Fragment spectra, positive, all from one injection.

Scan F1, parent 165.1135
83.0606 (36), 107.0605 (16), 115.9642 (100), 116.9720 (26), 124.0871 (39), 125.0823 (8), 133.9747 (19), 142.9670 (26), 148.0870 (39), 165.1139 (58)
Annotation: Tentative composition C8H13N4+. Elutes at 9.0 min.

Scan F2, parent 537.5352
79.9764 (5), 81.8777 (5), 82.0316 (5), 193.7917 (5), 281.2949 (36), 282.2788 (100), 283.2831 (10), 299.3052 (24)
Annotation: [M+H]+ of C34H68N2O2; a weak lead is N-[2-(hexadecanoylamino)ethyl]hexadecanamide, CCCCCCCCCCCCCCCC(=O)NCCNC(=O)CCCCCCCCCCCCCCC or something close to it. Class: Fatty Acyls. Estimated probability 0.68. Elutes at 8.7 min.
Annotated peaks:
  m/z 281.2949 C18H37N2+
  m/z 282.2788 C18H36NO+
  m/z 299.3052 C18H39N2O+
Ranked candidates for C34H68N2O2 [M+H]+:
  N-[2-(hexadecanoylamino)ethyl]hexadecanamide, CCCCCCCCCCCCCCCC(=O)NCCNC(=O)CCCCCCCCCCCCCCC: 68%
  not listed: 32%

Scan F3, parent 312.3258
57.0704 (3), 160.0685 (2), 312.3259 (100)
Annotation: Composition C20H42NO+; not identified further. A better scan would help confirm this. Estimated probability 0.96. Elutes at 8.7 min.
Annotated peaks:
  m/z 57.0704 C4H9+
  m/z 312.3259 C20H42NO+ (precursor)

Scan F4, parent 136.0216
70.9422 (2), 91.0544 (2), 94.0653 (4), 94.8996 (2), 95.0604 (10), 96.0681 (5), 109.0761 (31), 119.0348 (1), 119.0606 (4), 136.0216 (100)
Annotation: Tentative composition C7H6NS+. The call may need more than this one scan. Elutes at 8.9 min.

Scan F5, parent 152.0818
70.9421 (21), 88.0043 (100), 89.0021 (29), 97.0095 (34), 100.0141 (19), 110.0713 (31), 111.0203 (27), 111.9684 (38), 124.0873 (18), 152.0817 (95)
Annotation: Tentative composition C7H10N3O+. Elutes at 8.9 min.

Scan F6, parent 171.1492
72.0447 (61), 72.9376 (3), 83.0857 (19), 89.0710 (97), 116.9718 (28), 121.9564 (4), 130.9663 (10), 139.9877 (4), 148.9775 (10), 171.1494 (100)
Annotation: [M+H]+ of C9H18N2O; best candidate, uncertain: 3-Cyclohexyl-1,1-dimethylurea, CN(C)C(=O)NC1CCCCC1. Estimated probability 0.58. Elutes at 8.6 min.
Annotated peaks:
  m/z 72.0447 C3H6NO+ (C6H13N lost)
  m/z 83.0857 C6H11+ (C3H8N2O lost)
  m/z 89.0710 C3H9N2O+ (C6H10 lost)
  m/z 171.1494 C9H19N2O+ (precursor)
Ranked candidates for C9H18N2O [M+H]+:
  3-Cyclohexyl-1,1-dimethylurea, CN(C)C(=O)NC1CCCCC1: 58%
  not listed: 42%

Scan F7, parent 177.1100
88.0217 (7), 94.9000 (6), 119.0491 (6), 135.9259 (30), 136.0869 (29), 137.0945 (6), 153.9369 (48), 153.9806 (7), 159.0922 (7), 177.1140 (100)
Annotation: Unknown. Elutes at 8.9 min.

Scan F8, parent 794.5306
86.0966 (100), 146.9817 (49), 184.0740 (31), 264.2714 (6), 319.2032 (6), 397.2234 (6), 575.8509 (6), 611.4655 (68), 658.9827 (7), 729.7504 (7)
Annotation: C42H78NNaO9P+; most likely C42H78NO9P as [M+Na]+. No structure assigned. Class: Glycerophospholipids. Estimated probability 0.83. Elutes at 8.9 min.
Annotated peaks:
  m/z 86.0966 C5H12N+
  m/z 146.9817 C2H5NaO4P+

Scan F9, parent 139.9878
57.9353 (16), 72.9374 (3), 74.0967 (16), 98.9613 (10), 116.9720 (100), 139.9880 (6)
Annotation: Likely nickel adduct ion: NiC4H6N2+. Estimated probability 0.60. Elutes at 8.8 min.

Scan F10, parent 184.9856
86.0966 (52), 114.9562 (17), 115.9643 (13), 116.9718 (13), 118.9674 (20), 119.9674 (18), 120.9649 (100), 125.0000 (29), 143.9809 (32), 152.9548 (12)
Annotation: Reads as inorganic or metal-containing ion. Estimated probability 0.80. Elutes at 8.7 min.

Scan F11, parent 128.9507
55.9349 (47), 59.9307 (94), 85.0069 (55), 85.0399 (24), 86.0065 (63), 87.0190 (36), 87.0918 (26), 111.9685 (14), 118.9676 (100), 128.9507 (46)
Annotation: Reads as inorganic or metal-containing ion. Estimated probability 0.80. Elutes at 8.8 min.

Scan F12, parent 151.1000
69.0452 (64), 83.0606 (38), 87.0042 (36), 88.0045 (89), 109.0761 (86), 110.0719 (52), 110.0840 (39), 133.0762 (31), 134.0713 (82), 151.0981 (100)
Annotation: Tentative composition C7H11N4+. Estimated probability 0.85. Elutes at 8.9 min.
Annotated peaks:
  m/z 69.0452 C3H5N2+ (C4H6N2 lost)
  m/z 83.0606 C4H7N2+ (C3H4N2 lost)
  m/z 109.0761 C6H9N2+ (CH2N2 lost)
  m/z 110.0719 C5H8N3+ (C2H3N lost)
  m/z 134.0713 C7H8N3+ (NH3 lost)
  m/z 151.0981 C7H11N4+ (precursor)

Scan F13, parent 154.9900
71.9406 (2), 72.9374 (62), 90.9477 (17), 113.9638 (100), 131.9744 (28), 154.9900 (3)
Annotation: Reads as inorganic or metal-containing ion. Estimated probability 0.80. Elutes at 8.8 min.

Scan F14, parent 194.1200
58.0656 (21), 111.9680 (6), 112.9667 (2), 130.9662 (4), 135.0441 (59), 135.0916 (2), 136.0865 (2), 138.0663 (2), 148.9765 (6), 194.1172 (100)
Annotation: C11H16NO2+; most likely C11H15NO2 as [M+H]+. No structure assigned. Estimated probability 0.86. Elutes at 8.9 min.
Annotated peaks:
  m/z 58.0656 C3H8N+ (C8H8O2 lost)
  m/z 135.0441 C8H7O2+ (C3H9N lost)
  m/z 194.1172 C11H16NO2+ (precursor)
Ranked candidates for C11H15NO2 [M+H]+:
  Butyl 4-aminobenzoate, CCCCOC(=O)c1ccc(N)cc1: 35%
  pentyl pyridine-4-carboxylate, CCCCCOC(=O)c1ccncc1: 4%
  not listed: 61%

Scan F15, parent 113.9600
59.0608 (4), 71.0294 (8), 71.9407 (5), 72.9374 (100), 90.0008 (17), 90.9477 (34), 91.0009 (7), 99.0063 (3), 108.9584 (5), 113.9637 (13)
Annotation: Reads as inorganic or metal-containing ion. Estimated probability 0.80. Elutes at 8.7 min.

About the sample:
Organism: Mus musculus
Instrument: Q Exactive
Study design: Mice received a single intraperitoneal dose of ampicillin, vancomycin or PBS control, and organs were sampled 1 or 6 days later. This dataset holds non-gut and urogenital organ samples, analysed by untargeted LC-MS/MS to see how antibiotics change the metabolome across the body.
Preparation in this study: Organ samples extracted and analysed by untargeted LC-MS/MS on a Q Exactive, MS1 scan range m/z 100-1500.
Sex: female
Study: ABX 3D Mouse Plates 22-28
